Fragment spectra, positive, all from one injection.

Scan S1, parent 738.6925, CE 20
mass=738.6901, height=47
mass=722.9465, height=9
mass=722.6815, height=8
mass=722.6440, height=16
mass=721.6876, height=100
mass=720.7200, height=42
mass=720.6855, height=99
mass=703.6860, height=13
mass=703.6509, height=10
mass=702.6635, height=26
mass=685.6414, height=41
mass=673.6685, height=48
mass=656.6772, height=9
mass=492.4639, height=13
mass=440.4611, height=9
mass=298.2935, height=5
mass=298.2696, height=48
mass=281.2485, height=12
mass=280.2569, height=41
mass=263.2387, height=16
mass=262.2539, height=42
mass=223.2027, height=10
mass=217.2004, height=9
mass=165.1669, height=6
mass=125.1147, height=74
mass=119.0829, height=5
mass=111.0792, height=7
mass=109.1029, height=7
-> A weak lead: Cer 46:1;O4, C46H91NO5, [M+H]+. A better scan would help confirm this. RT 6.7 min.
Peaks:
  109.1029 C8H13+
  111.0792 C7H11O+
  262.2539 C18H32N+
  263.2387 C18H31O+
  281.2485 C18H33O2+
  656.6772 C45H86NO+ (CH6O4 lost)
  720.6855 C46H90NO4+ (H2O lost)
  738.6901 C46H92NO5+ precursor

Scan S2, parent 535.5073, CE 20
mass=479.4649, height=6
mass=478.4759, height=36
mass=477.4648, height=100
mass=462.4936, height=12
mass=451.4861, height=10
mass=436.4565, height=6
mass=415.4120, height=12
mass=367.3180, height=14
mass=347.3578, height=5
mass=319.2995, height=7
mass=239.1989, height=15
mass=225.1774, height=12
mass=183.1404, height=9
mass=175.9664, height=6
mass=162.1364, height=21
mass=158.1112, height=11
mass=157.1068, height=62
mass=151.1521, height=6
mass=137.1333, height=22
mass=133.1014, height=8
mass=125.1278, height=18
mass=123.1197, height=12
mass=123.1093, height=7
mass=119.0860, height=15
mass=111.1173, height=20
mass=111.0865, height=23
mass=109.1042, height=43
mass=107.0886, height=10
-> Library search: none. Formula: undetermined. By mass alone: 137.1333 C10H17+, 119.0860 C9H11+, 111.1173 C8H15+. RT 6.7 min.

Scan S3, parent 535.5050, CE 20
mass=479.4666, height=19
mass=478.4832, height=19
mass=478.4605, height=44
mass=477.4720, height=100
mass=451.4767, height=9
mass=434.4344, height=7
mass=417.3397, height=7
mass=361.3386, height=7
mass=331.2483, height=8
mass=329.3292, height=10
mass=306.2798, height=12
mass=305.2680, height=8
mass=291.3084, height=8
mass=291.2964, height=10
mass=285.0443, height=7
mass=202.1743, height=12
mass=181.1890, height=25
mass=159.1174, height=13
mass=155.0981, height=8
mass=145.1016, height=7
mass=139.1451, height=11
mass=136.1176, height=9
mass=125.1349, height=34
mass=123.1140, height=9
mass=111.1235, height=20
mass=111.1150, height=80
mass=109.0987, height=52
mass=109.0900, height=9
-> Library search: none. Formula: undetermined. By mass alone: 159.1174 C12H15+, 145.1016 C11H13+, 111.1150 C8H15+. RT 6.7 min.

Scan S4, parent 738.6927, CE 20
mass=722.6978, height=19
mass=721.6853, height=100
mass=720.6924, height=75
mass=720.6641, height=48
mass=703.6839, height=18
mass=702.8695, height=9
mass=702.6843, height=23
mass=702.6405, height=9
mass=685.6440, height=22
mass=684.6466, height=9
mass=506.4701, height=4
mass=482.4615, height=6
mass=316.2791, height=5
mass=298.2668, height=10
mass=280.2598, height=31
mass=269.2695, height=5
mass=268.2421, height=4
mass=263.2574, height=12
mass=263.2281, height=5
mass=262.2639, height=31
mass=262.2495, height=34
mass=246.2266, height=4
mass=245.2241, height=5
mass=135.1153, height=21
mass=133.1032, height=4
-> Tentative composition C46H92NO5+. A better scan would help confirm this. RT 6.7 min.
Peaks:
  135.1153 C10H15+
  245.2241 C18H29+
  482.4615 C30H60NO3+
  684.6466 C42H86NO5+ (C4H6 lost)
  685.6440 C46H85O3+ (2 H2O + NH3 lost)
  720.6924 C46H90NO4+ (H2O lost)

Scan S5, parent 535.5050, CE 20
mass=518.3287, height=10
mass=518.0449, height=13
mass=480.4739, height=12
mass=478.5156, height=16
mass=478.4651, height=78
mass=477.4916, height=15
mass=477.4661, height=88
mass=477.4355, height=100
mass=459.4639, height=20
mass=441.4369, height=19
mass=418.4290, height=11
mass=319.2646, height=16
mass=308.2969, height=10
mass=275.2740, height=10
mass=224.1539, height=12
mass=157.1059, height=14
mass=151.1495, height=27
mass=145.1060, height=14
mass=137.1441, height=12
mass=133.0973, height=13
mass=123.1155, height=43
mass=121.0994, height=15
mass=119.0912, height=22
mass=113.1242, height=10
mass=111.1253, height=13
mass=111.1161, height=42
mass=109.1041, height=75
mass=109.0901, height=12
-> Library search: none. Formula: undetermined. By mass alone: 151.1495 C11H19+, 111.1161 C8H15+. RT 6.7 min.

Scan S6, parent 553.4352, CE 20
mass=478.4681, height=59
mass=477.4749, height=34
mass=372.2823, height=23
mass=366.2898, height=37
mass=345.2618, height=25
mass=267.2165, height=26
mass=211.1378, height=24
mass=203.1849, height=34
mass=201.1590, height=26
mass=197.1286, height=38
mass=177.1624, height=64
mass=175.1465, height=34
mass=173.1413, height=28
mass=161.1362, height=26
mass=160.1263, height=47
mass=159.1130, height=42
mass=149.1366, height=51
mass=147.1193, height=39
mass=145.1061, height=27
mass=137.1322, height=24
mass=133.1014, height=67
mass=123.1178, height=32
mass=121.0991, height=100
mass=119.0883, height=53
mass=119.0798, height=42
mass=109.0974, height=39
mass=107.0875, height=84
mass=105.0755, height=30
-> Tentative composition C40H57O+. A better scan would help confirm this. Some main peaks are unassigned, so the spectrum may be mixed. RT 6.6 min.

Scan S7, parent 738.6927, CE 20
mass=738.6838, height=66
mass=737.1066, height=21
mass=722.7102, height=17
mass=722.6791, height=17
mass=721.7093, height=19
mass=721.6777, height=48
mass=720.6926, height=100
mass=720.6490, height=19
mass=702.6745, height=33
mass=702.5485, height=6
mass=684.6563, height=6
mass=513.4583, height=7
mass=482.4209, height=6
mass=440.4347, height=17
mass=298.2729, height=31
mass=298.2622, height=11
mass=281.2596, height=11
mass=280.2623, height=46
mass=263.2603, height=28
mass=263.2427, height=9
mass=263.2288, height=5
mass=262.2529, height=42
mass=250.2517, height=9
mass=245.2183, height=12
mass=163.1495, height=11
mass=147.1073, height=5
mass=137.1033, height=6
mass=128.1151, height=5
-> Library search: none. Formula candidates: C46H92NO5+ 0.61. If right, neutral C46H88O5, [M+NH4]+. If C46H92NO5+: fragment formulas: 721.6777 C46H89O5+, 720.6926 C46H90NO4+, 702.6745 C46H88NO3+, 684.6563 C42H86NO5+, 482.4209 C29H56NO4+, 298.2729 C18H36NO2+, 280.2623 C18H34NO+, 262.2529 C18H32N+, 250.2517 C17H32N+, 163.1495 C12H19+. Neutral losses: 2 H2O to 702.6745. RT 6.7 min.

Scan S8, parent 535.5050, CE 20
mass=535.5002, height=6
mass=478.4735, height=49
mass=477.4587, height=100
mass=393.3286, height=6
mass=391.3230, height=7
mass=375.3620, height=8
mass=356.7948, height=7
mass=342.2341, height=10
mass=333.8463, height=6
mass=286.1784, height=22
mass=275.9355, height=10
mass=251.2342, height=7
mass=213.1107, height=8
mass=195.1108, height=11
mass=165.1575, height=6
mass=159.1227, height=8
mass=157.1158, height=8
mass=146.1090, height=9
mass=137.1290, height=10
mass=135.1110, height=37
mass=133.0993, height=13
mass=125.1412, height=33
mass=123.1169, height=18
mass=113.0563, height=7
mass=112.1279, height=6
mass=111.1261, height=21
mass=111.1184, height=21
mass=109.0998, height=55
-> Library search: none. Formula: undetermined. By mass alone: 135.1110 C5H15N2O2+, 111.1184 C8H15+. RT 6.7 min.

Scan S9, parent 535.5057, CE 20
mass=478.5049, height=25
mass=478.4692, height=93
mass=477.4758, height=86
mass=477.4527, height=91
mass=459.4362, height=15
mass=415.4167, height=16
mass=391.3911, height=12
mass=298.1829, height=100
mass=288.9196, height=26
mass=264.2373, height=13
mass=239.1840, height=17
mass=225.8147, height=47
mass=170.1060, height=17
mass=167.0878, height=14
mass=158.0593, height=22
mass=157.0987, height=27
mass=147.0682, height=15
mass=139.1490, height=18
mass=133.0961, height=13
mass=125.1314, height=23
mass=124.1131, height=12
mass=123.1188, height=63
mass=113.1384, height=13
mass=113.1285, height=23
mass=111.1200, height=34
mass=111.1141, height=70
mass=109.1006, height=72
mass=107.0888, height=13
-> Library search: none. Formula: undetermined. By mass alone: 139.1490 C10H19+, 125.1314 C9H17+, 124.1131 C8H14N+. RT 6.6 min.

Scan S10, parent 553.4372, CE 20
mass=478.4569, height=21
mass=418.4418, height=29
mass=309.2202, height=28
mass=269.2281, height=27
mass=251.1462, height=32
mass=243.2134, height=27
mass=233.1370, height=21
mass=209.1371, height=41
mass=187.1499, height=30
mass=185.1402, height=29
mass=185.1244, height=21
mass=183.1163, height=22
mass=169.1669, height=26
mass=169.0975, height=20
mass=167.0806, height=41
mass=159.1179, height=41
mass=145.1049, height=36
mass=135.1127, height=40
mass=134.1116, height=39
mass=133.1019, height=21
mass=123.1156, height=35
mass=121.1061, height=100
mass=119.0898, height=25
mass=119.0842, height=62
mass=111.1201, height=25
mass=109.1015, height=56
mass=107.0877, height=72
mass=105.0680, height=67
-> Tentative composition C40H57O+. A better scan would help confirm this. Some main peaks are unassigned, so the spectrum may be mixed. RT 6.5 min.

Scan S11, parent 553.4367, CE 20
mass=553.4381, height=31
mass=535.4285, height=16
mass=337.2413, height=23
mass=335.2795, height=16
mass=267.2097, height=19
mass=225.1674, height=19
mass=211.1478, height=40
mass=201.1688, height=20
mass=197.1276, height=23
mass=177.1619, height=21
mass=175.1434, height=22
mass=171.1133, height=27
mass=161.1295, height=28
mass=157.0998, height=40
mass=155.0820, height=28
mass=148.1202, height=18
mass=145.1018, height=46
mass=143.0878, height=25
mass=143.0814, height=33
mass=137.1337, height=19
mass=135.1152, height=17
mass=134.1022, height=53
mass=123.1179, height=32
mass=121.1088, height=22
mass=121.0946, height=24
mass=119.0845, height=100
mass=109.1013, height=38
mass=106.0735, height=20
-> Tentative composition C40H57O+. A better scan would help confirm this. Some main peaks are unassigned, so the spectrum may be mixed. RT 6.5 min.

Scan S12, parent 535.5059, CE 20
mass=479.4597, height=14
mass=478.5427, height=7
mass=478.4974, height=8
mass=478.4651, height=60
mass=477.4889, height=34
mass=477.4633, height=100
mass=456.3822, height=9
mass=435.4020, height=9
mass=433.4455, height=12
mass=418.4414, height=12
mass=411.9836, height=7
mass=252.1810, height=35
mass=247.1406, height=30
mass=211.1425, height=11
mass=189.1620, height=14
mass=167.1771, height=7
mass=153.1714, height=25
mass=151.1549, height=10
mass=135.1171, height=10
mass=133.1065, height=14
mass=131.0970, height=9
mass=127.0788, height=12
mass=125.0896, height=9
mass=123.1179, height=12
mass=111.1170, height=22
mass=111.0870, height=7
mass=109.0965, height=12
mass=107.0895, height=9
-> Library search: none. Formula: undetermined. By mass alone: 123.1179 C9H15+, 111.1170 C8H15+. RT 6.6 min.

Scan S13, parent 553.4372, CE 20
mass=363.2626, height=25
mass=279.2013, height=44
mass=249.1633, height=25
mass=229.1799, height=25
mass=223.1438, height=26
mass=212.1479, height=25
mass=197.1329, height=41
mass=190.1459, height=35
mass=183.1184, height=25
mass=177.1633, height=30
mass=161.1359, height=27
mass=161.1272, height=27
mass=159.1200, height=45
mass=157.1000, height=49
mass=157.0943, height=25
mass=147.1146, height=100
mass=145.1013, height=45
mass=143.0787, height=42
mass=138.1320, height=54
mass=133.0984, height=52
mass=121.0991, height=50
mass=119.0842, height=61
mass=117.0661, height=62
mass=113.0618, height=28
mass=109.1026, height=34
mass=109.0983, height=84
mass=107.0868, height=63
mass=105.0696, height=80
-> Tentative composition C40H57O+. A better scan would help confirm this. Some main peaks are unassigned, so the spectrum may be mixed. RT 6.5 min.

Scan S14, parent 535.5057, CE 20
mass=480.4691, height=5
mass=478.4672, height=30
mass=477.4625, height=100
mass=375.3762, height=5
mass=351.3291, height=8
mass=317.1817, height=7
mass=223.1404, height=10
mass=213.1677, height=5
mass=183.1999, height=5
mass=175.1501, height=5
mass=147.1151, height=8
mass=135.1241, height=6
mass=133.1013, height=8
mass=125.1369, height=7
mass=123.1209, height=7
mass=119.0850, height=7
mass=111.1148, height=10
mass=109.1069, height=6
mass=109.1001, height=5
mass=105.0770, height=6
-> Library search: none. Formula candidates: C35H67O3+ 0.58. If right, neutral C35H66O3, [M+H]+. If C35H67O3+: fragment formulas: 477.4625 C32H61O2+, 351.3291 C23H43O2+, 175.1501 C13H19+, 147.1151 C11H15+, 133.1013 C10H13+, 119.0850 C9H11+, 109.1001 C8H13+. RT 6.6 min.

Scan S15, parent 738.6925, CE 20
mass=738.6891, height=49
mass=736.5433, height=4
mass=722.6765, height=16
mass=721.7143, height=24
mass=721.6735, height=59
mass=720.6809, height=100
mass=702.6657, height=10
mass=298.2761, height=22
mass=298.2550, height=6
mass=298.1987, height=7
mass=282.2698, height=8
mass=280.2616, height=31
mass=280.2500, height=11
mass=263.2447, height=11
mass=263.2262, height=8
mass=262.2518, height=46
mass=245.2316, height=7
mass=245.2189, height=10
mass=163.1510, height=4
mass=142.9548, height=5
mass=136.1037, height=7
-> Tentative composition C46H92NO5+. RT 6.7 min.
Peaks:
  262.2518 C18H32N+
  280.2616 C18H34NO+
  298.1987 C16H28NO4+
  298.2550 C21H32N+
  298.2761 C18H36NO2+
  720.6809 C46H90NO4+ (H2O lost)
  721.6735 C46H89O5+ (NH3 lost)
  738.6891 C46H92NO5+ precursor

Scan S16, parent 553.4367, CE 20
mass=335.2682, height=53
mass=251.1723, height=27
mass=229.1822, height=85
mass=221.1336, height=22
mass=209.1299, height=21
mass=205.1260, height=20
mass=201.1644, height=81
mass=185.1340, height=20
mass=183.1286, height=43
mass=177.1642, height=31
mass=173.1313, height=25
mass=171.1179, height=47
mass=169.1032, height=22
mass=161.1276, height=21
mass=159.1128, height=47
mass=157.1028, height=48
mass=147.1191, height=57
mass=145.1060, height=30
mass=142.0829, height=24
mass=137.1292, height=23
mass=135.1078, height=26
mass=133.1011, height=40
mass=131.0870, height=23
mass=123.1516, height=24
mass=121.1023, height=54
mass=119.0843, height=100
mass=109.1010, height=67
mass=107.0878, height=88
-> Tentative composition C40H57O+. A better scan would help confirm this. Some main peaks are unassigned, so the spectrum may be mixed. RT 6.5 min.

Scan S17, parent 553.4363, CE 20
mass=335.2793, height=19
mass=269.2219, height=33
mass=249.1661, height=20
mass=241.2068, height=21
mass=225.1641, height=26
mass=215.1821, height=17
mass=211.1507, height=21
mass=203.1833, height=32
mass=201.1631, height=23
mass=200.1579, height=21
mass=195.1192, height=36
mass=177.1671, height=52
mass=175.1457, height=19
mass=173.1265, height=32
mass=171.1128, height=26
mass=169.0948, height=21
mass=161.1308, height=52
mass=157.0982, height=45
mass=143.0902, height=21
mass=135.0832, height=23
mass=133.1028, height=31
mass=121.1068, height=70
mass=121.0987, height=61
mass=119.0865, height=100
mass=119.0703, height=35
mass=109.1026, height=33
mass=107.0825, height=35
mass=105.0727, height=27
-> Tentative composition C40H57O+. A better scan would help confirm this. Some main peaks are unassigned, so the spectrum may be mixed. RT 6.5 min.

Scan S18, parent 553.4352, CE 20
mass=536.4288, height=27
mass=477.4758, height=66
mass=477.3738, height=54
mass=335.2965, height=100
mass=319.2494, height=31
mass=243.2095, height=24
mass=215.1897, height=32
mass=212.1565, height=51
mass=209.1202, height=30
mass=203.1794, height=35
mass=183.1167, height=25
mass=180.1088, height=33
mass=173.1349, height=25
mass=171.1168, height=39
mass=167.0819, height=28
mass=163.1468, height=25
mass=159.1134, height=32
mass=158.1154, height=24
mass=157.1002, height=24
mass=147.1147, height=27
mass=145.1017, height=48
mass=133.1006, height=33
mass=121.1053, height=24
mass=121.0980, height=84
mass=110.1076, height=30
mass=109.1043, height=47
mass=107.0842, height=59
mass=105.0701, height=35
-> Tentative composition C40H57O+. A better scan would help confirm this. Some main peaks are unassigned, so the spectrum may be mixed. RT 6.5 min.

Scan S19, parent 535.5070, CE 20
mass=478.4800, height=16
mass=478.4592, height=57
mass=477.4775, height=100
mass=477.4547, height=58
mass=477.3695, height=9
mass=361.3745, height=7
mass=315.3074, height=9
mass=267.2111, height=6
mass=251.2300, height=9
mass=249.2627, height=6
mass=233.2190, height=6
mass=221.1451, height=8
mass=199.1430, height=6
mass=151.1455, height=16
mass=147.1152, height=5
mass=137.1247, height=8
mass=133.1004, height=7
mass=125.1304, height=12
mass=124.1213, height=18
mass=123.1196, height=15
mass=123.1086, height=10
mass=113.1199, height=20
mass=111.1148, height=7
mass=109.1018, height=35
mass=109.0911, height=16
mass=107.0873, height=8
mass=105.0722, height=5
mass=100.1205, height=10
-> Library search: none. Formula: undetermined. By mass alone: 109.1018 C8H13+, 107.0873 C8H11+. RT 6.6 min.

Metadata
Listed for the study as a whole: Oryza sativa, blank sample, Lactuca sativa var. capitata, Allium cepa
Instrument: Waters Xevo G2 Q-Tof
Run details: organism: Cichorium endivia; tissue: leaf, stem; growth med: soil (promix and vermiculite)
Study: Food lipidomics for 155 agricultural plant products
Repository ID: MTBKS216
